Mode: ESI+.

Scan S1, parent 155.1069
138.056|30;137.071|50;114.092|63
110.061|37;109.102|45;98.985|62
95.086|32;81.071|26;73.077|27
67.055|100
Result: Mass differences fit CH2O2 to 109.102, C2H4O2 to 95.086. By mass alone: 114.092 C6H12NO+, 110.061 C6H8NO+, 109.102 C8H13+, 95.086 C7H11+, 81.071 C6H9+. Retention 15.1 min.

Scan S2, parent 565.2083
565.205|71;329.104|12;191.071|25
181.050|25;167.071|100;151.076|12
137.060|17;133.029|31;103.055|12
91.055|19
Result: Formula candidates: C31H33O10+, score 0.83. The first would be C31H32O10 as [M+H]+. Under C31H33O10+: fragment formulas: 329.104 C18H17O6+, 191.071 C11H11O3+, 181.050 C9H9O4+, 167.071 C9H11O3+, 151.076 C9H11O2+, 137.060 C8H9O2+, 133.029 C8H5O2+, 103.055 C8H7+, 91.055 C7H7+. Retention 15.1 min.

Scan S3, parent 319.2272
319.226|21 precursor;301.217|29 C20H29O2+ (H2O lost);279.158|100
273.222|18 C19H29O+ (CH2O2 lost);133.102|17 C10H13+ (C10H18O3 lost);121.102|17 C9H13+ (C11H18O3 lost)
107.086|27 C8H11+;95.086|22 C7H11+;93.071|18 C7H9+
81.071|41 C6H9+
Result: Composition C20H31O3+; not identified further. Retention 15.0 min.

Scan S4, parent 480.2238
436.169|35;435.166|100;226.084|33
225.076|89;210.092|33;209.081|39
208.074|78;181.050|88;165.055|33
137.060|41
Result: Mass differences fit C2H7N to 435.166. Retention 15.1 min.

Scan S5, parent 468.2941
468.295|100 precursor;370.230|6;369.226|34 C18H34NaO6+ (C5H9NO lost)
368.242|2 C18H35NNaO5+ (C5H8O2 lost);352.220|1;351.214|4
350.231|4 C18H33NNaO4+ (C5H10O3 lost);203.180|1;140.069|2 C5H11NNaO2+
Result: C23H43NNaO7+; most likely C23H43NO7 as [M+Na]+. No structure assigned. Another ion of the same compound would help confirm this. Retention 15.1 min.

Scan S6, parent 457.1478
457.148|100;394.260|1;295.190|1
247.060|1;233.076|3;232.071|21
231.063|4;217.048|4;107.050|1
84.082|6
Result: By mass alone: 107.050 C7H7O+, 84.082 C5H10N+. Often a marker: 84.082 (lysine or pipecolate immonium); isomers are possible. Retention 15.0 min.

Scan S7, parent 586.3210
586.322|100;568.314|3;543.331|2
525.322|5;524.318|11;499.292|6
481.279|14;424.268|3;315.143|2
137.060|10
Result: Mass differences fit C6H10O5 to 424.268. Formula candidates: C33H48NO6S+, score 0.24. Retention 15.0 min.

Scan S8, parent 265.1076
265.108|52 precursor;247.097|58 C14H15O4+ (H2O lost);205.086|100
187.076|56 C12H11O2+ (C2H6O3 lost);173.060|98 C11H9O2+ (C3H8O3 lost);167.071|90 C9H11O3+ (C5H6O2 lost)
159.081|42 C11H11O+ (C3H6O4 lost);145.065|57 C10H9O+ (C4H8O4 lost);95.086|43 C7H11+ (C7H6O5 lost)
81.071|51 C6H9+ (C8H8O5 lost)
Result: Composition C14H17O5+; not identified further. Retention 15.1 min.
Structure candidates, most likely first: COc1cc(C2OCC3C(O)OCC23)cc(OC)c1O as [M+H-H2O]+ 37%; COC(=O)C=CC=Cc1cc(OC)c(O)c(OC)c1 as [M+H]+ 3%; none of these 60%

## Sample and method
Species: Cyrtopodium glutiniferum
MS platform: Q Exactive Plus
Preparation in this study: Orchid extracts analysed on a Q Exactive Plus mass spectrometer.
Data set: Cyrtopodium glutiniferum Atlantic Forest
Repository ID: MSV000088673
